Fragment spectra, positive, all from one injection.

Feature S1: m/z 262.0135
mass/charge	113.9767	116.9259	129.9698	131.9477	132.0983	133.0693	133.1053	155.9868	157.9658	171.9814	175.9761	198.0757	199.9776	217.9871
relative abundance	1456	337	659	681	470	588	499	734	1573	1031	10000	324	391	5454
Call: Likely inorganic or metal-containing ion. RT = 1.4 min

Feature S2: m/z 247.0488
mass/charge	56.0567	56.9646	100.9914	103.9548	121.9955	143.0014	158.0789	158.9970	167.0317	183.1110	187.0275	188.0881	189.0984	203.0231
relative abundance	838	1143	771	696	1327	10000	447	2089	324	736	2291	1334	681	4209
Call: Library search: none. Tentative formulas, best first: C6H17O6P2+, score 0.51; C7H11N4O4S+, score 0.16. Top candidate: [M+H]+ of C6H16O6P2. Assuming C6H17O6P2+: fragment formulas: 203.0231 C4H13O5P2+, 187.0275 C4H13O4P2+, 158.9970 C2H9O4P2+, 143.0014 C2H9O3P2+. Mass differences fit C2H4O2 to 187.0275. RT = 1.4 min

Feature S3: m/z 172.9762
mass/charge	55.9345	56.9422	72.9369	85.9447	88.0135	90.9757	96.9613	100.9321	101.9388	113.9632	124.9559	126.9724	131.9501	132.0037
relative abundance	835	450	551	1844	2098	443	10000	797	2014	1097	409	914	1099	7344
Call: Likely inorganic or metal-containing ion. RT = 1.9 min

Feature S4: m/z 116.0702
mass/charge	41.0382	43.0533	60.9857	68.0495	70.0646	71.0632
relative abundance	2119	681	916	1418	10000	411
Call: Likely Proline, O=C(O)C1CCCN1 (C5H9NO2, [M+H]+). Likely class: Carboxylic acids and derivatives. RT = 1.2 min.
Structure candidates for C5H9NO2 [M+H]+, most likely first: Proline, O=C(O)C1CCCN1, p=80% | other, p=20%
Peak assignments: 70.0646: C4H8N+ pyrrolinium (proline/pyrrolidine immonium) | 68.0495: C4H6N+ | 43.0533: C3H7+ | 41.0382: C3H5+

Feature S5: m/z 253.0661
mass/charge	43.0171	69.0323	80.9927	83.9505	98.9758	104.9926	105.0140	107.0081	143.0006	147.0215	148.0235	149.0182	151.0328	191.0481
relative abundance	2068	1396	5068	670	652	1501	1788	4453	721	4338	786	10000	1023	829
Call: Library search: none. No confident formula. Mass differences fit C6H10O4 to 107.0081. Fragments with one fitting formula: 43.0171 C2H3O+. RT = 1.4 min

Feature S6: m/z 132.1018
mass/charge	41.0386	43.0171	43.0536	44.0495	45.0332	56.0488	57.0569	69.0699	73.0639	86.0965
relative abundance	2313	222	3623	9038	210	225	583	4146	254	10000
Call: Tentatively Isoleucine, CCC(C)C(N)C(=O)O or a related isomer (C6H13NO2, [M+H]+). Likely class: Carboxylic acids and derivatives. RT = 1.4 min.
Structure candidates for C6H13NO2 [M+H]+, most likely first: Isoleucine, CCC(C)C(N)C(=O)O, p=66% | Leucine, CC(C)CC(N)C(=O)O, p=16% | other, p=18%
Peak assignments: 86.0965: C5H12N+ | 69.0699: C5H9+ | 44.0495: C2H6N+ | 43.0536: C3H7+ | 41.0386: C3H5+

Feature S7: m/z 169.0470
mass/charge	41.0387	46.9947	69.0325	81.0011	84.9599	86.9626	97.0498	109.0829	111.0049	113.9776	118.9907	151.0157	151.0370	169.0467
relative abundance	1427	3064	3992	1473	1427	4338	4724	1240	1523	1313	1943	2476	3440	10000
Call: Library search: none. No confident formula. Mass differences fit H2O to 151.0370. Fragments with one fitting formula: 97.0498 C3H5N4+, 41.0387 C3H5+. RT = 1.5 min

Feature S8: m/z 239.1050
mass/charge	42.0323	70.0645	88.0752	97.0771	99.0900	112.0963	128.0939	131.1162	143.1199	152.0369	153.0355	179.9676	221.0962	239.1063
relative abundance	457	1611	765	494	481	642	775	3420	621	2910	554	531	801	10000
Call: The ion is C8H19N2O4S+. A better scan would help confirm this. RT = 1.1 min

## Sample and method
Organism or sample type: Phaeobacter piscinae
Instrument: 6540 Q-TOF LC/MS
Genotype: tdaB deletion mutant
Strain: S26
Time: 72 h
Genome: PRJNA266107
Project: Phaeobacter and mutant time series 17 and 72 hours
